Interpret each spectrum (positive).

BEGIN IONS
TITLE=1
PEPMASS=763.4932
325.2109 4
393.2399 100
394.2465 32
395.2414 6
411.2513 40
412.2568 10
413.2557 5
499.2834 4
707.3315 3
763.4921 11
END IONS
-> Ion formula probably C48H68NaO6+. Likely class: Steroids and steroid derivatives. Confidence 0.64. RT = 5.8 min.
Assigned peaks: m/z 763.4921 C48H68NaO6+ precursor | m/z 394.2465 C24H35NaO3+•

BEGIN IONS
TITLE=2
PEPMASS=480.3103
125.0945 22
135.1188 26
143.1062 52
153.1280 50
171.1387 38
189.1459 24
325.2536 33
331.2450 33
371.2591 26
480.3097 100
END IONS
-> Formula: undetermined. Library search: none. RT = 5.8 min

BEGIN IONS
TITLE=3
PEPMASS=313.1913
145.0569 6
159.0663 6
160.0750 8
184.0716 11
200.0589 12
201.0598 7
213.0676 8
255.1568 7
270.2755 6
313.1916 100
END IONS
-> Formula: undetermined. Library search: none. RT = 5.8 min

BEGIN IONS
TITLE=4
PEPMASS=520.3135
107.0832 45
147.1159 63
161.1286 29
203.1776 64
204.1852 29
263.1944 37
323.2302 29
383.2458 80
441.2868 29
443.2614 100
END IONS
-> Ion formula probably C25H46NO10+. A better scan would help confirm this. RT = 5.8 min

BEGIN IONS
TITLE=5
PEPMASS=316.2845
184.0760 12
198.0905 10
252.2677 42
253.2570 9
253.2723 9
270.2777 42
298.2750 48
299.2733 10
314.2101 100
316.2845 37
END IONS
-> C18H38NO3+; most likely C18H37NO3 as [M+H]+. No structure assigned. RT = 5.8 min

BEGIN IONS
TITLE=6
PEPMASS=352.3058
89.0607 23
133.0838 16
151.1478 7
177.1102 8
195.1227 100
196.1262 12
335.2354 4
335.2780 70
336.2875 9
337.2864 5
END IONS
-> Ion formula probably C18H42NO5+. A better scan would help confirm this. Confidence 0.73. RT = 5.8 min.
Ranked candidates for C18H38O5 [M+NH4]+: 2-[2-[2-(2-decoxyethoxy)ethoxy]ethoxy]ethanol, CCCCCCCCCCOCCOCCOCCOCCO: 27% | something else: 73%
Assigned peaks: m/z 335.2780 C18H39O5+ | m/z 195.1227 C8H19O5+ | m/z 151.1478 C11H19+

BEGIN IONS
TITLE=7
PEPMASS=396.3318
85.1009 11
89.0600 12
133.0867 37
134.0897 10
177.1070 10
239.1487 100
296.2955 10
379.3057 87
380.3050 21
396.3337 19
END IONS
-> [M+NH4]+ of C20H42O6; a weak lead is 2-[2-[2-[2-(2-decoxyethoxy)ethoxy]ethoxy]ethoxy]ethanol, CCCCCCCCCCOCCOCCOCCOCCOCCO or something close to it. Likely class: Organooxygen compounds. A better scan would help confirm this. Confidence 0.52. RT = 5.9 min.
Ranked candidates for C20H42O6 [M+NH4]+: 2-[2-[2-[2-(2-decoxyethoxy)ethoxy]ethoxy]ethoxy]ethanol, CCCCCCCCCCOCCOCCOCCOCCOCCO: 52% | CCCCC(C)CCCCOCCOCCOCCOCCOCCO: 6% | CCCCCC(CCC)COCCOCCOCCOCCOCCO: 4% | something else: 38%
Assigned peaks: m/z 396.3337 C20H46NO6+ precursor | m/z 379.3057 C20H43O6+ | m/z 296.2955 C19H38NO+ | m/z 239.1487 C10H23O6+ | m/z 89.0600 C4H9O2+ | m/z 85.1009 C6H13+

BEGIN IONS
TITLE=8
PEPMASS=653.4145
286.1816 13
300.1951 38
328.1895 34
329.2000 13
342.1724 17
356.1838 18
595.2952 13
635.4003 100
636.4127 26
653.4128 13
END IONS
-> Formula: undetermined. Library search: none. RT = 5.9 min

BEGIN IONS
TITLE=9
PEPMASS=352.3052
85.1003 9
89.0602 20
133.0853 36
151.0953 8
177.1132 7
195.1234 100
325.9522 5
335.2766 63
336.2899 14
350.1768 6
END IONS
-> Ion formula probably C18H42NO5+. A better scan would help confirm this. RT = 5.9 min

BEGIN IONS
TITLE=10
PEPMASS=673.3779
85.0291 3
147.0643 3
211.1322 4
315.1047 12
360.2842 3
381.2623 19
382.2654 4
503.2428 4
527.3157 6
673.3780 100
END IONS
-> [M+Na]+ of C32H58O13; a weak lead is Rha-Rha-C10-C10, CCCCCCCC(CC(=O)O)OC(=O)CC(CCCCCCC)OC1OC(C)C(O)C(O)C1OC1OC(C)C(O)C(O)C1O or something close to it. Likely class: Fatty Acyls. Confidence 0.62. RT = 6.0 min.
Ranked candidates for C32H58O13 [M+Na]+: Rha-Rha-C10-C10, CCCCCCCC(CC(=O)O)OC(=O)CC(CCCCCCC)OC1OC(C)C(O)C(O)C1OC1OC(C)C(O)C(O)C1O: 62% | CCCCCCCC(CC(=O)O)OC(=O)CC(CCCCCCC)OC1OC(C)C(O)C(OC2OC(C)C(O)C(O)C2O)C1O: 6% | CCCCCCCC(CC(=O)O)OC(=O)CC(CCCCCCC)OC1(OC2OC(C)C(O)C(O)C2O)COC(C)C(O)C1O: 5% | CCCCCC(C)C(CC(=O)O)OC(=O)CC(OC1OC(C)C(O)C(O)C1OC1OC(C)C(O)C(O)C1O)C(C)CCCCC: 4% | something else: 23%
Assigned peaks: m/z 673.3780 C32H58NaO13+ precursor | m/z 381.2623 C22H37O5+ | m/z 315.1047 C12H20NaO8+ | m/z 211.1322 C12H19O3+ | m/z 147.0643 C6H11O4+ | m/z 85.0291 C4H5O2+

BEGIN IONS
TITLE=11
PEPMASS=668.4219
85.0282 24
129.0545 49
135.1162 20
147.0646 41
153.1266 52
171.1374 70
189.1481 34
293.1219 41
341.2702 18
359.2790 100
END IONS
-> [M+NH4]+ of C32H58O13; a weak lead is Rha-Rha-C10-C10, CCCCCCCC(CC(=O)O)OC(=O)CC(CCCCCCC)OC1OC(C)C(O)C(O)C1OC1OC(C)C(O)C(O)C1O or something close to it. Confidence 0.51. RT = 6.0 min.
Ranked candidates for C32H58O13 [M+NH4]+: Rha-Rha-C10-C10, CCCCCCCC(CC(=O)O)OC(=O)CC(CCCCCCC)OC1OC(C)C(O)C(O)C1OC1OC(C)C(O)C(O)C1O: 29% | CCCCCCCC(CC(=O)O)OC(=O)CC(CCCCCCC)OC1OC(C)C(O)C(OC2OC(C)C(O)C(O)C2O)C1O: 5% | CCCCCCCC(CC(=O)O)OC(=O)CC(CCCCCCC)OC1(OC2OC(C)C(O)C(O)C2O)COC(C)C(O)C1O: 3% | something else: 63%
Assigned peaks: m/z 359.2790 C20H39O5+ | m/z 341.2702 C23H35NO+• | m/z 293.1219 C12H21O8+ | m/z 189.1481 C10H21O3+ | m/z 171.1374 C10H19O2+ | m/z 153.1266 C10H17O+ | m/z 147.0646 C6H11O4+ | m/z 135.1162 C10H15+ | m/z 129.0545 C6H9O3+ | m/z 85.0282 C4H5O2+

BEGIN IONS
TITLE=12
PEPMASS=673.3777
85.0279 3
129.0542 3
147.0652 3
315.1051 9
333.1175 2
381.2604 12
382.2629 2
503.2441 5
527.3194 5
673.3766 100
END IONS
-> [M+Na]+ of C32H58O13; a weak lead is Rha-Rha-C10-C10, CCCCCCCC(CC(=O)O)OC(=O)CC(CCCCCCC)OC1OC(C)C(O)C(O)C1OC1OC(C)C(O)C(O)C1O or something close to it. Likely class: Fatty Acyls. Confidence 0.62. RT = 6.0 min.
Ranked candidates for C32H58O13 [M+Na]+: Rha-Rha-C10-C10, CCCCCCCC(CC(=O)O)OC(=O)CC(CCCCCCC)OC1OC(C)C(O)C(O)C1OC1OC(C)C(O)C(O)C1O: 62% | CCCCCCCC(CC(=O)O)OC(=O)CC(CCCCCCC)OC1OC(C)C(O)C(OC2OC(C)C(O)C(O)C2O)C1O: 6% | CCCCCCCC(CC(=O)O)OC(=O)CC(CCCCCCC)OC1(OC2OC(C)C(O)C(O)C2O)COC(C)C(O)C1O: 5% | CCCCCC(C)C(CC(=O)O)OC(=O)CC(OC1OC(C)C(O)C(O)C1OC1OC(C)C(O)C(O)C1O)C(C)CCCCC: 4% | something else: 23%
Assigned peaks: m/z 673.3766 C32H58NaO13+ precursor | m/z 503.2441 C22H40NaO11+ | m/z 381.2604 C20H38NaO5+ | m/z 333.1175 C14H21O9+ | m/z 315.1051 C12H20NaO8+ | m/z 147.0652 C6H11O4+ | m/z 129.0542 C6H9O3+ | m/z 85.0279 C4H5O2+

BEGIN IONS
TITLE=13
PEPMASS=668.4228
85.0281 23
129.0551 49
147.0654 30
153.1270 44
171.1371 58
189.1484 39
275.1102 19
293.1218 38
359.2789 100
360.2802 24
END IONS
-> [M+NH4]+ of C32H58O13; a weak lead is Rha-Rha-C10-C10, CCCCCCCC(CC(=O)O)OC(=O)CC(CCCCCCC)OC1OC(C)C(O)C(O)C1OC1OC(C)C(O)C(O)C1O or something close to it. Confidence 0.51. RT = 6.0 min.
Ranked candidates for C32H58O13 [M+NH4]+: Rha-Rha-C10-C10, CCCCCCCC(CC(=O)O)OC(=O)CC(CCCCCCC)OC1OC(C)C(O)C(O)C1OC1OC(C)C(O)C(O)C1O: 29% | CCCCCCCC(CC(=O)O)OC(=O)CC(CCCCCCC)OC1OC(C)C(O)C(OC2OC(C)C(O)C(O)C2O)C1O: 5% | CCCCCCCC(CC(=O)O)OC(=O)CC(CCCCCCC)OC1(OC2OC(C)C(O)C(O)C2O)COC(C)C(O)C1O: 3% | something else: 63%
Assigned peaks: m/z 359.2789 C20H39O5+ | m/z 293.1218 C12H21O8+ | m/z 189.1484 C10H21O3+ | m/z 171.1371 C10H19O2+ | m/z 153.1270 C10H17O+ | m/z 147.0654 C6H11O4+ | m/z 129.0551 C6H9O3+ | m/z 85.0281 C4H5O2+

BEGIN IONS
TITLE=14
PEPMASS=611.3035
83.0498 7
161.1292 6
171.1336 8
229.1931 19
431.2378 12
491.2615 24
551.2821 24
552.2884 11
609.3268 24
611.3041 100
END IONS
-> Ion formula probably C29H48NaO12+. A better scan would help confirm this. Confidence 0.88. RT = 6.0 min.
Assigned peaks: m/z 611.3041 C29H48NaO12+ precursor | m/z 551.2821 C27H44NaO10+ | m/z 431.2378 C23H36NaO6+ | m/z 83.0498 C5H7O+

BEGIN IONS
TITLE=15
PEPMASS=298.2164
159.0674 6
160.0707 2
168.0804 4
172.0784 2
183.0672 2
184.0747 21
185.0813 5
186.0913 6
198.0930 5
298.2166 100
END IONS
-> Tentative formulas, best first: C20H28NO+ (score 0.76, explains 44%). If right, neutral C20H27NO, [M+H]+. Under C20H28NO+: assigned ions: 186.0913 C12H12NO+, 184.0747 C12H10NO+, 168.0804 C12H10N+. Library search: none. RT = 6.0 min

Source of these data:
Organism: Homo sapiens
Mass spectrometer: maXis
Study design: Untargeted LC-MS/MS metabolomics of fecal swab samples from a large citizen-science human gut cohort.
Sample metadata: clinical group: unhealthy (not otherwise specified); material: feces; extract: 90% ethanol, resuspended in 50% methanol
Title: AmericanGut3K dataset
Tags: Fecal
Repository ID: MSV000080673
